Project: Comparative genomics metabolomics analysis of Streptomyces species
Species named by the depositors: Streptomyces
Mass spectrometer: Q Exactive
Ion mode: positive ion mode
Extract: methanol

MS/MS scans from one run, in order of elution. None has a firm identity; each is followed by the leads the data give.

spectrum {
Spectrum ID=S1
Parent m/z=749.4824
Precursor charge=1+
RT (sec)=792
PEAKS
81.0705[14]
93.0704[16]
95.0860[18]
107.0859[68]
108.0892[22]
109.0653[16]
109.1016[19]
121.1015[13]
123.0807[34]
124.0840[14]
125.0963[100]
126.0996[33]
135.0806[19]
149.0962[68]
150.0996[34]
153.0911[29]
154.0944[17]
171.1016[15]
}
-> Ion formula probably C42H69O11+. A better scan would help confirm this. Estimated probability 0.88.
Peak assignments: 81.0705: C6H9+; 93.0704: C7H9+; 95.0860: C7H11+; 107.0859: C8H11+; 109.0653: C7H9O+; 109.1016: C8H13+; 121.1015: C9H13+; 123.0807: C8H11O+; 125.0963: C8H13O+; 135.0806: C9H11O+; 149.0962: C10H13O+; 153.0911: C9H13O2+; 171.1016: C9H15O3+

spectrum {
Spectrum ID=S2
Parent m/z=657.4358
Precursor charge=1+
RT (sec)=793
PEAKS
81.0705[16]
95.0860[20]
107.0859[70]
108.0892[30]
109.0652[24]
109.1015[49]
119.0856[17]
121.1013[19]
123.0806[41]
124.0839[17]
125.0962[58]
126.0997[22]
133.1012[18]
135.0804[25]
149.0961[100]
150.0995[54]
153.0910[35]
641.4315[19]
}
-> Tentatively C=CC=CCCC1OC2CCC3(C)OC4C(O)CC5(C)OC(CCC=C(C)C(C)=CC=O)C(C)CC5OC4CC3OC2CCC1(C)O or a related isomer (C39H60O8, [M+H]+). Estimated probability 0.51.
Peak assignments: 81.0705: C6H9+; 95.0860: C7H11+; 107.0859: C8H11+; 109.0652: C7H9O+; 109.1015: C8H13+; 119.0856: C9H11+; 121.1013: C9H13+; 123.0806: C8H11O+; 125.0962: C8H13O+; 133.1012: C10H13+; 135.0804: C9H11O+; 149.0961: C10H13O+; 153.0910: C9H13O2+
Ranked candidates for C39H60O8 [M+H]+: C=CC=CCCC1OC2CCC3(C)OC4C(O)CC5(C)OC(CCC=C(C)C(C)=CC=O)C(C)CC5OC4CC3OC2CCC1(C)O, p=17%; C=CC=CCCC1CC(C)(O)CC2OC3CC4OC5CC(C)C(CCC=C(C)C(C)=CC=O)OC5(C)CC(O)C4OC3(C)CCC2O1, p=10%; other, p=73%

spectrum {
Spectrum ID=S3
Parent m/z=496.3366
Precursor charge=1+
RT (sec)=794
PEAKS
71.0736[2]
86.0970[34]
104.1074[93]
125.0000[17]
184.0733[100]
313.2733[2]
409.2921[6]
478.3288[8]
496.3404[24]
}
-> By mass alone: 104.1074 C5H14NO+, 86.0970 C5H12N+. Commonly read as 104.1074 (choline), though other structures fit. No formula scored well. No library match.

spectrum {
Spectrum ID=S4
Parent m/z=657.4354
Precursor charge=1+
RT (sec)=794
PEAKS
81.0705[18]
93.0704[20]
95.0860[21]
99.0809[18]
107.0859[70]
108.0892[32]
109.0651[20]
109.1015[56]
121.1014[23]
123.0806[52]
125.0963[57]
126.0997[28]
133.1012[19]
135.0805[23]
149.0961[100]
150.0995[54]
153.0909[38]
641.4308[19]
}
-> Tentatively C=CC=CCCC1OC2CCC3(C)OC4C(O)CC5(C)OC(CCC=C(C)C(C)=CC=O)C(C)CC5OC4CC3OC2CCC1(C)O or a related isomer (C39H60O8, [M+H]+). Estimated probability 0.51.
Peak assignments: 81.0705: C6H9+; 93.0704: C7H9+; 95.0860: C7H11+; 99.0809: C6H11O+; 107.0859: C8H11+; 109.0651: C7H9O+; 109.1015: C8H13+; 121.1014: C9H13+; 123.0806: C8H11O+; 125.0963: C8H13O+; 133.1012: C10H13+; 135.0805: C9H11O+; 149.0961: C10H13O+; 153.0909: C9H13O2+
Ranked candidates for C39H60O8 [M+H]+: C=CC=CCCC1OC2CCC3(C)OC4C(O)CC5(C)OC(CCC=C(C)C(C)=CC=O)C(C)CC5OC4CC3OC2CCC1(C)O, p=17%; C=CC=CCCC1CC(C)(O)CC2OC3CC4OC5CC(C)C(CCC=C(C)C(C)=CC=O)OC5(C)CC(O)C4OC3(C)CCC2O1, p=10%; other, p=73%

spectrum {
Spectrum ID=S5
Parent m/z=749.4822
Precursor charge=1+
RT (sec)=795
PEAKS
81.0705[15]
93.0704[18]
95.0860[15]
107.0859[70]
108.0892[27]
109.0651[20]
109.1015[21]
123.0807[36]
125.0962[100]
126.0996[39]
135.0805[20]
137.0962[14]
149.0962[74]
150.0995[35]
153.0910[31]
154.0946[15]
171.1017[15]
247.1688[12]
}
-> The ion is C42H69O11+. A better scan would help confirm this. Estimated probability 0.91.
Peak assignments: 81.0705: C6H9+; 93.0704: C7H9+; 95.0860: C7H11+; 107.0859: C8H11+; 109.0651: C7H9O+; 109.1015: C8H13+; 123.0807: C8H11O+; 125.0962: C8H13O+; 135.0805: C9H11O+; 137.0962: C9H13O+; 149.0962: C10H13O+; 153.0910: C9H13O2+; 171.1017: C9H15O3+

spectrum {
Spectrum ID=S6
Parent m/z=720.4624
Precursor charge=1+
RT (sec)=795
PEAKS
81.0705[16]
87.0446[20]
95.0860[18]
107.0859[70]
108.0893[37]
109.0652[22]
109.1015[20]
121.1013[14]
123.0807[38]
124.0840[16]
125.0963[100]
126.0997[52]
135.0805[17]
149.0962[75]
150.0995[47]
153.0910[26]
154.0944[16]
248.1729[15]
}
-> By mass alone: 149.0962 C10H13O+, 135.0805 C9H11O+, 125.0963 C8H13O+, 123.0807 C8H11O+, 121.1013 C9H13+, 109.1015 C8H13+, 109.0652 C7H9O+, 107.0859 C8H11+, 95.0860 C7H11+, 87.0446 C4H7O2+, 81.0705 C6H9+. Tentative formulas, best first: C47H62NO5+ (64% of fragment height). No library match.

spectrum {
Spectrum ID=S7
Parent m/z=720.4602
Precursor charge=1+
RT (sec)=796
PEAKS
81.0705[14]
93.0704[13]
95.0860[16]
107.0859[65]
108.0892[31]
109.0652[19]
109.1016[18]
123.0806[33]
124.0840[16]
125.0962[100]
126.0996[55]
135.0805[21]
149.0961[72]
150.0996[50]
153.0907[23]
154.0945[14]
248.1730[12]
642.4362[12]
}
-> By mass alone: 149.0961 C10H13O+, 135.0805 C9H11O+, 125.0962 C8H13O+, 123.0806 C8H11O+, 109.1016 C8H13+, 109.0652 C7H9O+, 107.0859 C8H11+, 95.0860 C7H11+, 93.0704 C7H9+, 81.0705 C6H9+. No formula scored well. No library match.

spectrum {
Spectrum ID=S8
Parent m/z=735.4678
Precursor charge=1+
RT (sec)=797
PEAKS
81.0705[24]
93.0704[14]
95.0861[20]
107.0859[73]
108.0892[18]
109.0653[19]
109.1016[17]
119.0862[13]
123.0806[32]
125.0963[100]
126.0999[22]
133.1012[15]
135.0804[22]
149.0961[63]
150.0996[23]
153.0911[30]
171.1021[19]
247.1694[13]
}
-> C41H67O11+; most likely C41H66O11 as [M+H]+. No structure assigned. Estimated probability 0.84.
Peak assignments: 81.0705: C6H9+; 93.0704: C7H9+; 95.0861: C7H11+; 107.0859: C8H11+; 109.0653: C7H9O+; 109.1016: C8H13+; 119.0862: C9H11+; 123.0806: C8H11O+; 125.0963: C8H13O+; 133.1012: C10H13+; 135.0804: C9H11O+; 149.0961: C10H13O+; 153.0911: C9H13O2+; 171.1021: C9H15O3+; 247.1694: C16H23O2+

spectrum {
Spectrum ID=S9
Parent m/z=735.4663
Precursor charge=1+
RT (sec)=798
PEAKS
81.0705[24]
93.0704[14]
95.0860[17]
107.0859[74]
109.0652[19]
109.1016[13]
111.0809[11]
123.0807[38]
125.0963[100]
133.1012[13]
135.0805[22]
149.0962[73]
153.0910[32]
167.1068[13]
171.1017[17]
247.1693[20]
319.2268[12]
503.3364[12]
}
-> C41H67O11+; most likely C41H66O11 as [M+H]+. No structure assigned. Estimated probability 0.82.
Peak assignments: 81.0705: C6H9+; 93.0704: C7H9+; 95.0860: C7H11+; 107.0859: C8H11+; 109.0652: C7H9O+; 109.1016: C8H13+; 111.0809: C7H11O+; 123.0807: C8H11O+; 125.0963: C8H13O+; 133.1012: C10H13+; 135.0805: C9H11O+; 149.0962: C10H13O+; 153.0910: C9H13O2+; 167.1068: C10H15O2+; 171.1017: C9H15O3+; 247.1693: C16H23O2+; 319.2268: C20H31O3+; 503.3364: C30H47O6+

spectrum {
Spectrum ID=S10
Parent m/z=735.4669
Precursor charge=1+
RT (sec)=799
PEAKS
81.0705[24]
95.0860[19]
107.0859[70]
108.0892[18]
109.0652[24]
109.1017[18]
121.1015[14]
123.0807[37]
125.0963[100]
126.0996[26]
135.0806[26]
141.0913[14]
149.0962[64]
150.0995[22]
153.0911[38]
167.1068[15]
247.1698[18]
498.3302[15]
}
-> C41H67O11+; most likely C41H66O11 as [M+H]+. No structure assigned. Estimated probability 0.84.
Peak assignments: 81.0705: C6H9+; 95.0860: C7H11+; 107.0859: C8H11+; 109.0652: C7H9O+; 109.1017: C8H13+; 121.1015: C9H13+; 123.0807: C8H11O+; 125.0963: C8H13O+; 135.0806: C9H11O+; 141.0913: C8H13O2+; 149.0962: C10H13O+; 153.0911: C9H13O2+; 167.1068: C10H15O2+; 247.1698: C16H23O2+

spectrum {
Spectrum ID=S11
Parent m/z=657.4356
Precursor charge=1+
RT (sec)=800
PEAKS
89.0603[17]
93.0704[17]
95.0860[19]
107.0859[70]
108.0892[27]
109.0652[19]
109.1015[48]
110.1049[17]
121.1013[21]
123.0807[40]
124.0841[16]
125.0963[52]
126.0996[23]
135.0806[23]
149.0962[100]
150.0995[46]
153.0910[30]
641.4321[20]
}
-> Tentatively C=CC=CCCC1OC2CCC3(C)OC4C(O)CC5(C)OC(CCC=C(C)C(C)=CC=O)C(C)CC5OC4CC3OC2CCC1(C)O or a related isomer (C39H60O8, [M+H]+). Estimated probability 0.51.
Peak assignments: 93.0704: C7H9+; 95.0860: C7H11+; 107.0859: C8H11+; 109.0652: C7H9O+; 109.1015: C8H13+; 121.1013: C9H13+; 123.0807: C8H11O+; 125.0963: C8H13O+; 135.0806: C9H11O+; 149.0962: C10H13O+; 153.0910: C9H13O2+
Ranked candidates for C39H60O8 [M+H]+: C=CC=CCCC1OC2CCC3(C)OC4C(O)CC5(C)OC(CCC=C(C)C(C)=CC=O)C(C)CC5OC4CC3OC2CCC1(C)O, p=17%; C=CC=CCCC1CC(C)(O)CC2OC3CC4OC5CC(C)C(CCC=C(C)C(C)=CC=O)OC5(C)CC(O)C4OC3(C)CCC2O1, p=10%; other, p=73%

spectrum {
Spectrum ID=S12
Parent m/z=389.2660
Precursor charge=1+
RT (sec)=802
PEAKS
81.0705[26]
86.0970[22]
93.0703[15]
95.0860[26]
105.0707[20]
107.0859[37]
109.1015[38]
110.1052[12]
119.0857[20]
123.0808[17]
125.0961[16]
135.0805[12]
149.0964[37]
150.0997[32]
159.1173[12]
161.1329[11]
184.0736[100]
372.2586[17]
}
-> By mass alone: 161.1329 C12H17+, 159.1173 C12H15+, 149.0964 C10H13O+, 135.0805 C9H11O+, 125.0961 C8H13O+, 123.0808 C8H11O+, 119.0857 C9H11+, 109.1015 C8H13+, 107.0859 C8H11+, 95.0860 C7H11+, 93.0703 C7H9+, 86.0970 C5H12N+, 81.0705 C6H9+. No formula scored well. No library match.

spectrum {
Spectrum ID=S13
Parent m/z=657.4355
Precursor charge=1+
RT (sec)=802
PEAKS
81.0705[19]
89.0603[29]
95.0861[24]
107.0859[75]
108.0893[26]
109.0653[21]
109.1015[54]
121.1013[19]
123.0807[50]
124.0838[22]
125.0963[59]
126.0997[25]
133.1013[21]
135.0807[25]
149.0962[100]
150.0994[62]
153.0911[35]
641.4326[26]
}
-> Tentatively C=CC=CCCC1OC2CCC3(C)OC4C(O)CC5(C)OC(CCC=C(C)C(C)=CC=O)C(C)CC5OC4CC3OC2CCC1(C)O or a related isomer (C39H60O8, [M+H]+). Estimated probability 0.50.
Peak assignments: 81.0705: C6H9+; 95.0861: C7H11+; 107.0859: C8H11+; 109.0653: C7H9O+; 109.1015: C8H13+; 121.1013: C9H13+; 123.0807: C8H11O+; 125.0963: C8H13O+; 133.1013: C10H13+; 135.0807: C9H11O+; 149.0962: C10H13O+; 153.0911: C9H13O2+
Ranked candidates for C39H60O8 [M+H]+: C=CC=CCCC1OC2CCC3(C)OC4C(O)CC5(C)OC(CCC=C(C)C(C)=CC=O)C(C)CC5OC4CC3OC2CCC1(C)O, p=16%; C=CC=CCCC1CC(C)(O)CC2OC3CC4OC5CC(C)C(CCC=C(C)C(C)=CC=O)OC5(C)CC(O)C4OC3(C)CCC2O1, p=10%; other, p=74%

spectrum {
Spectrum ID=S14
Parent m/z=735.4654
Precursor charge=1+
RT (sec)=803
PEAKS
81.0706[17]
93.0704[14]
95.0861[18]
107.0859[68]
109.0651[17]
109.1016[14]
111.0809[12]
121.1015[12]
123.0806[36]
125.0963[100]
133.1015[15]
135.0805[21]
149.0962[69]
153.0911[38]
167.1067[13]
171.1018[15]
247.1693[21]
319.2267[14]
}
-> C41H67O11+; most likely C41H66O11 as [M+H]+. No structure assigned. Estimated probability 0.83.
Peak assignments: 81.0706: C6H9+; 93.0704: C7H9+; 95.0861: C7H11+; 107.0859: C8H11+; 109.0651: C7H9O+; 109.1016: C8H13+; 111.0809: C7H11O+; 121.1015: C9H13+; 123.0806: C8H11O+; 125.0963: C8H13O+; 133.1015: C10H13+; 135.0805: C9H11O+; 149.0962: C10H13O+; 153.0911: C9H13O2+; 167.1067: C10H15O2+; 171.1018: C9H15O3+; 247.1693: C16H23O2+; 319.2267: C20H31O3+

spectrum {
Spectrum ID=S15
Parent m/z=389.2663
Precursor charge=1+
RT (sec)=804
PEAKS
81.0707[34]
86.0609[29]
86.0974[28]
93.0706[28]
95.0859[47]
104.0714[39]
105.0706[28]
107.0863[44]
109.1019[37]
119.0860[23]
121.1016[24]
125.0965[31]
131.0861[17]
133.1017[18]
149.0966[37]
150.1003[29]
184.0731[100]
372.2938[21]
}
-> By mass alone: 149.0966 C10H13O+, 133.1017 C10H13+, 131.0861 C10H11+, 125.0965 C8H13O+, 121.1016 C9H13+, 119.0860 C9H11+, 109.1019 C8H13+, 107.0863 C8H11+, 105.0706 C8H9+, 104.0714 C4H10NO2+, 95.0859 C7H11+, 93.0706 C7H9+. No formula scored well. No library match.

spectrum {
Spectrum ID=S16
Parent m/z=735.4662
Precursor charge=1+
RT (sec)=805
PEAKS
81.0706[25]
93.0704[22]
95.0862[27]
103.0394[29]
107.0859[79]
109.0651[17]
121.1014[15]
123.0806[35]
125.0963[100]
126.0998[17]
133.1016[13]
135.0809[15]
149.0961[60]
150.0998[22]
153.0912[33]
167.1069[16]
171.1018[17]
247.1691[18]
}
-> C41H67O11+; most likely C41H66O11 as [M+H]+. No structure assigned. Estimated probability 0.83.
Peak assignments: 81.0706: C6H9+; 93.0704: C7H9+; 95.0862: C7H11+; 103.0394: C4H7O3+; 107.0859: C8H11+; 109.0651: C7H9O+; 121.1014: C9H13+; 123.0806: C8H11O+; 125.0963: C8H13O+; 133.1016: C10H13+; 135.0809: C9H11O+; 149.0961: C10H13O+; 153.0912: C9H13O2+; 167.1069: C10H15O2+; 171.1018: C9H15O3+; 247.1691: C16H23O2+

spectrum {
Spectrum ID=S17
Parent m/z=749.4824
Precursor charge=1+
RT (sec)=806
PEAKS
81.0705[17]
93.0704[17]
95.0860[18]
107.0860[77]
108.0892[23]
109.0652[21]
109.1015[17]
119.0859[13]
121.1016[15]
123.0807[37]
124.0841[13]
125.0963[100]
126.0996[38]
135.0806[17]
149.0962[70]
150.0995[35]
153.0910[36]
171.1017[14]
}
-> The ion is C42H69O11+. A better scan would help confirm this. Estimated probability 0.91.
Peak assignments: 81.0705: C6H9+; 93.0704: C7H9+; 95.0860: C7H11+; 107.0860: C8H11+; 109.0652: C7H9O+; 109.1015: C8H13+; 119.0859: C9H11+; 121.1016: C9H13+; 123.0807: C8H11O+; 125.0963: C8H13O+; 135.0806: C9H11O+; 149.0962: C10H13O+; 153.0910: C9H13O2+; 171.1017: C9H15O3+

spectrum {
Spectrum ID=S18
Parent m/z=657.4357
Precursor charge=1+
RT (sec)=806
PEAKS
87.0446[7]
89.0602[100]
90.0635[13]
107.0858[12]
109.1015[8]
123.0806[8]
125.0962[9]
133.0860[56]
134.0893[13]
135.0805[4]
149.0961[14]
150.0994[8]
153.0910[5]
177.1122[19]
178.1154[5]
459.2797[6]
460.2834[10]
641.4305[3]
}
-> C39H61O8+; most likely C39H60O8 as [M+H]+. No structure assigned. A better scan would help confirm this. Estimated probability 0.73.
Peak assignments: 87.0446: C4H7O2+; 107.0858: C8H11+; 109.1015: C8H13+; 123.0806: C8H11O+; 125.0962: C8H13O+; 149.0961: C10H13O+; 153.0910: C9H13O2+; 460.2834: C27H40O6+•
Ranked candidates for C39H60O8 [M+H]+: C=CC=CCCC1OC2CCC3(C)OC4C(O)CC5(C)OC(CCC=C(C)C(C)=CC=O)C(C)CC5OC4CC3OC2CCC1(C)O, p=21%; C=CC=CCCC1CC(C)(O)CC2OC3CC4OC5CC(C)C(CCC=C(C)C(C)=CC=O)OC5(C)CC(O)C4OC3(C)CCC2O1, p=6%; other, p=73%

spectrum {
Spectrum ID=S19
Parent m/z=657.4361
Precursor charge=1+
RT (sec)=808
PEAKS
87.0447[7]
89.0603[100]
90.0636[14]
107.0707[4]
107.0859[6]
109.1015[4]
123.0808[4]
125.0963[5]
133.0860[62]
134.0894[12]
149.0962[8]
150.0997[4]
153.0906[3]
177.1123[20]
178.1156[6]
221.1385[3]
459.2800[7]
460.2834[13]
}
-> C39H61O8+; most likely C39H60O8 as [M+H]+. No structure assigned. A better scan would help confirm this. Estimated probability 0.73.
Peak assignments: 87.0447: C4H7O2+; 107.0859: C8H11+; 125.0963: C8H13O+; 149.0962: C10H13O+; 460.2834: C27H40O6+•
Ranked candidates for C39H60O8 [M+H]+: C=CC=CCCC1OC2CCC3(C)OC4C(O)CC5(C)OC(CCC=C(C)C(C)=CC=O)C(C)CC5OC4CC3OC2CCC1(C)O, p=21%; C=CC=CCCC1CC(C)(O)CC2OC3CC4OC5CC(C)C(CCC=C(C)C(C)=CC=O)OC5(C)CC(O)C4OC3(C)CCC2O1, p=6%; other, p=73%

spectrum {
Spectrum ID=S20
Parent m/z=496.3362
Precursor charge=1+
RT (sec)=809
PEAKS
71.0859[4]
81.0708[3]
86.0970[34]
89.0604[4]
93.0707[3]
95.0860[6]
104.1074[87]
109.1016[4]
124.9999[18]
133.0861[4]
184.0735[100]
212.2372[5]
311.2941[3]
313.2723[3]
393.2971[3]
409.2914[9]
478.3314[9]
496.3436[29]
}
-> By mass alone: 104.1074 C5H14NO+, 95.0860 C7H11+, 86.0970 C5H12N+. Commonly read as 104.1074 (choline), though other structures fit. No formula scored well. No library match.

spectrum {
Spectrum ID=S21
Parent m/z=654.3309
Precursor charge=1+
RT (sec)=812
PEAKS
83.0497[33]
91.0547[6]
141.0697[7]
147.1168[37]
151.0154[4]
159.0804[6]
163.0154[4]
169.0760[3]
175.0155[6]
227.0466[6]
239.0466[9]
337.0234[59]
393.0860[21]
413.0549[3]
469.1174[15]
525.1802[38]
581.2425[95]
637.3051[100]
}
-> [M+NH4]+ of C33H50O8P2; best candidate, uncertain: CC(C)(C)c1ccc(OP2(=O)OCC3(CO2)COP(=O)(Oc2ccc(C(C)(C)C)cc2C(C)(C)C)OC3)c(C(C)(C)C)c1. Class: Organic phosphoric acids and derivatives. Estimated probability 0.65.
Peak assignments: 83.0497: C5H7O+; 91.0547: C7H7+; 141.0697: C11H9+; 147.1168: C11H15+; 151.0154: C4H8O4P+; 159.0804: C11H11O+; 163.0154: C5H8O4P+; 175.0155: C6H8O4P+; 227.0466: C10H12O4P+; 239.0466: C11H12O4P+; 337.0234: C11H15O8P2+; 393.0860: C15H23O8P2+; 469.1174: C21H27O8P2+; 525.1802: C25H35O8P2+; 581.2425: C29H43O8P2+ (C4H11N lost); 637.3051: C33H51O8P2+ (NH3 lost)
Ranked candidates for C33H50O8P2 [M+NH4]+: CC(C)(C)c1ccc(OP2(=O)OCC3(CO2)COP(=O)(Oc2ccc(C(C)(C)C)cc2C(C)(C)C)OC3)c(C(C)(C)C)c1, p=65%; other, p=35%

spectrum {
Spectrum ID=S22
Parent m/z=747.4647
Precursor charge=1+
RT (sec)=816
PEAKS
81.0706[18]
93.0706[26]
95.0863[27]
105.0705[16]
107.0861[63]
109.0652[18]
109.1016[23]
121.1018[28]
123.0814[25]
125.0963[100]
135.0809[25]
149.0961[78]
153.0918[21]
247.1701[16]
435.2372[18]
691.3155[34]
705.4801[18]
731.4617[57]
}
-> Tentatively Nigericin, COC1CC(CC2CCC(C)C(C(C)C(=O)O)O2)OC2(OC(C)(C3CCC(C)(C4OC(C5OC(O)(CO)C(C)CC5C)CC4C)O3)CC2C)C1C or a related isomer (C40H68O11, [M+Na]+). This ion alone may not settle the call. Estimated probability 0.70.
Peak assignments: 81.0706: C6H9+; 93.0706: C7H9+; 95.0863: C7H11+; 105.0705: C8H9+; 107.0861: C8H11+; 109.0652: C7H9O+; 109.1016: C8H13+; 121.1018: C9H13+; 123.0814: C8H11O+; 125.0963: C8H13O+; 135.0809: C9H11O+; 149.0961: C10H13O+; 153.0918: C9H13O2+; 247.1701: C16H23O2+; 435.2372: C22H36NaO7+

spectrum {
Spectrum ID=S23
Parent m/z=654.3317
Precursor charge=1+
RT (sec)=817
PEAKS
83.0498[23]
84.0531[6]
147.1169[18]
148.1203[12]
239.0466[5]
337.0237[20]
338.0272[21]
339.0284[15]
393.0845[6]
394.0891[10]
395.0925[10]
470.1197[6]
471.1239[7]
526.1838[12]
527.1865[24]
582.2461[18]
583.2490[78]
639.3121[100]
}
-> Ion formula probably C33H54NO8P2+. A better scan would help confirm this. Estimated probability 0.76.
Peak assignments: 83.0498: C5H7O+; 147.1169: C11H15+; 239.0466: C11H12O4P+; 337.0237: C11H15O8P2+; 338.0272: C18H12O3P2+•; 583.2490: C28H43NO8P2+•; 639.3121: C32H51NO8P2+•

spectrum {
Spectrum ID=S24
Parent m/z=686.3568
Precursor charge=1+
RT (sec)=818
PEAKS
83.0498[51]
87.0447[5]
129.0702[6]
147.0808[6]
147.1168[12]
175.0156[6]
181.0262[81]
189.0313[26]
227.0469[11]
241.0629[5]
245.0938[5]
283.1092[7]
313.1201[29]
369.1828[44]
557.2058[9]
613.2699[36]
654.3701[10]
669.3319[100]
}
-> C34H58NO9P2+; most likely C34H54O9P2 as [M+NH4]+. No structure assigned. A better scan would help confirm this. Estimated probability 0.74.
Peak assignments: 83.0498: C5H7O+; 87.0447: C4H7O2+; 129.0702: C10H9+; 147.0808: C10H11O+; 147.1168: C11H15+; 175.0156: C6H8O4P+; 181.0262: C5H10O5P+; 189.0313: C7H10O4P+; 227.0469: C10H12O4P+; 241.0629: C11H14O4P+; 245.0938: C11H18O4P+; 283.1092: C14H20O4P+; 313.1201: C15H22O5P+; 369.1828: C19H30O5P+; 613.2699: C30H47O9P2+ (C4H11N lost); 669.3319: C34H55O9P2+ (NH3 lost)

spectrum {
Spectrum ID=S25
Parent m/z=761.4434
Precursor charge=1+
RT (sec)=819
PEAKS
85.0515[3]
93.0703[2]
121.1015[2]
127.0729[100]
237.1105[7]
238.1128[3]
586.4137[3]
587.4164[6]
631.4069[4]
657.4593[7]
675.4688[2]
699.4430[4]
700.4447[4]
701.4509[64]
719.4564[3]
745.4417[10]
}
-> C40H66NaO12+; most likely C40H66O12 as [M+Na]+. No structure assigned. This ion alone may not settle the call. Estimated probability 0.78.
Peak assignments: 127.0729: C5H12NaO2+; 237.1105: C11H18NaO4+; 631.4069: C33H59O11+; 657.4593: C36H65O10+; 701.4509: C37H65O12+ (C3HNa lost)
